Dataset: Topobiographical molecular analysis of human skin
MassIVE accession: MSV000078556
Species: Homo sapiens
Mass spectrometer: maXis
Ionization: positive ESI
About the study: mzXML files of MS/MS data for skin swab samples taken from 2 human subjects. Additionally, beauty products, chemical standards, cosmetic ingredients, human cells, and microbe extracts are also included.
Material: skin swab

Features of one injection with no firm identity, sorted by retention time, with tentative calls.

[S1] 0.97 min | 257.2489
103.0744 , 100 C5H11O2+;
159.1367 , 84 C9H19O2+;
117.0905 , 73 C6H13O2+;
201.1834 , 39 C12H25O2+;
149.1343 , 37;
219.2093 , 35;
125.0962 , 34 C8H13O+;
237.2096 , 33;
167.1415 , 31;
173.1534 , 31 C10H21O2+;
139.1104 , 30 C9H15O+;
215.1998 , 27 C13H27O2+;
231.9327 , 27;
177.1669 , 26;
107.0825 , 25;
159.0685 , 23;
95.0837 , 22 C7H11+;
108.0922 , 21
Call: Best ion formula, uncertain: C16H33O2+. Confidence 0.80.
Structure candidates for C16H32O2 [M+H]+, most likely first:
  6% Methyl pentadecanoate, CCCCCCCCCCCCCCC(=O)OC
  94% something else

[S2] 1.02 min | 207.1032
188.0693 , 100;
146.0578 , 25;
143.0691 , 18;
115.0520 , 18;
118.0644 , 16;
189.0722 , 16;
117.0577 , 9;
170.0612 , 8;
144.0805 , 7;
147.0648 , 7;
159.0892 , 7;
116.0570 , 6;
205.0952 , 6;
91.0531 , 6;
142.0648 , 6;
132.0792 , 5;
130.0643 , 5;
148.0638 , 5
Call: [M+H]+ of C11H12N2O2; best candidate, uncertain: Tryptophan, NC(Cc1c[nH]c2ccccc12)C(=O)O. What was isolated is the M+2 isotope of that ion. Confidence 0.60.

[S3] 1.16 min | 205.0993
188.0695 , 100 C11H10NO2+;
146.0586 , 34 C9H8NO+;
189.0730 , 13;
159.0892 , 9 C10H11N2+ tryptophan immonium;
118.0653 , 8 C8H8N+ from *c1c[nH]c2ccccc12;
117.0566 , 7;
143.0716 , 6;
144.0780 , 5;
115.0543 , 4 C9H7+;
132.0798 , 3;
147.0627 , 3
Call: [M+H]+ of C11H12N2O2, probably Tryptophan, NC(Cc1c[nH]c2ccccc12)C(=O)O. Confidence 0.83.
Structure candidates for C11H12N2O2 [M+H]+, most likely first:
  83% Tryptophan, NC(Cc1c[nH]c2ccccc12)C(=O)O
  17% something else

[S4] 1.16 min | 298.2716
257.2457 , 100 C16H33O2+;
275.2612 , 27;
258.2532 , 19;
239.2359 , 16 C16H31O+;
276.2597 , 14;
163.1482 , 12 C12H19+;
109.1002 , 11 C8H13+;
121.0947 , 11;
173.1571 , 10;
103.0712 , 9;
117.0921 , 9 C6H13O2+;
131.1061 , 9 C7H15O2+;
187.1660 , 9 C11H23O2+;
136.0590 , 9;
167.1370 , 9;
255.2257 , 9;
277.2578 , 9;
206.0730 , 8
Call: Best ion formula, uncertain: C18H36NO2+. Confidence 0.68.

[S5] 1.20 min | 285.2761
285.2769 , 100 C18H37O2+ (precursor);
103.0735 , 16 C5H11O2+;
215.1997 , 12 C13H27O2+;
159.1371 , 11 C9H19O2+;
131.1059 , 9 C7H15O2+;
135.1151 , 9 C10H15+;
117.0904 , 9 C6H13O2+;
121.1030 , 9;
145.1196 , 8 C8H17O2+;
101.0614 , 8;
265.2570 , 7;
111.1157 , 7 C8H15+;
111.0777 , 6;
139.1114 , 6 C9H15O+;
109.0957 , 6;
107.0859 , 6 C8H11+;
185.1534 , 5 C11H21O2+;
173.1543 , 5 C10H21O2+
Call: Best ion formula, uncertain: C18H37O2+. A better scan would help confirm this. Confidence 0.77.

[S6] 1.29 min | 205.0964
188.0694 , 100 C11H10NO2+;
146.0588 , 28 C9H8NO+;
189.0728 , 11;
118.0637 , 9 C8H8N+ from *c1c[nH]c2ccccc12;
115.0531 , 8 C9H7+;
143.0710 , 7;
144.0796 , 6 C10H10N+;
159.0905 , 5 C10H11N2+ tryptophan immonium;
132.0800 , 5 C9H10N+ from *Cc1c[nH]c2ccccc12;
130.0630 , 5 C9H8N+ indolylmethyl (quinolinium);
117.0573 , 5;
205.0961 , 3 C11H13N2O2+ (precursor)
Call: [M+H]+ of C11H12N2O2, probably Tryptophan, NC(Cc1c[nH]c2ccccc12)C(=O)O. Confidence 0.83.
Structure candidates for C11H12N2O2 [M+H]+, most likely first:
  83% Tryptophan, NC(Cc1c[nH]c2ccccc12)C(=O)O
  17% something else

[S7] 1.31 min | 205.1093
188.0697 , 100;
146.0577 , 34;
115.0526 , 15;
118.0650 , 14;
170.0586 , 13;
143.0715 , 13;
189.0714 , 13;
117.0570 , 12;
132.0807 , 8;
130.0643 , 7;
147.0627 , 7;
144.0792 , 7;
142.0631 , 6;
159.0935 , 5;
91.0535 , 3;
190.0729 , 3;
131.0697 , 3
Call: Probably not a sample metabolite as such: calcium adduct ion, CaC6H19N3O2+. Confidence 0.71.

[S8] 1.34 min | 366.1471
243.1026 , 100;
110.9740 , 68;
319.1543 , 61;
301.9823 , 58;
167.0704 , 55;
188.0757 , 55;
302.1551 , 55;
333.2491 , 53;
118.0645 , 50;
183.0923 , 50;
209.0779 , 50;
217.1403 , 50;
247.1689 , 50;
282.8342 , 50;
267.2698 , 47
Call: Best ion formula, uncertain: C20H20N3O4+. A better scan would help confirm this.
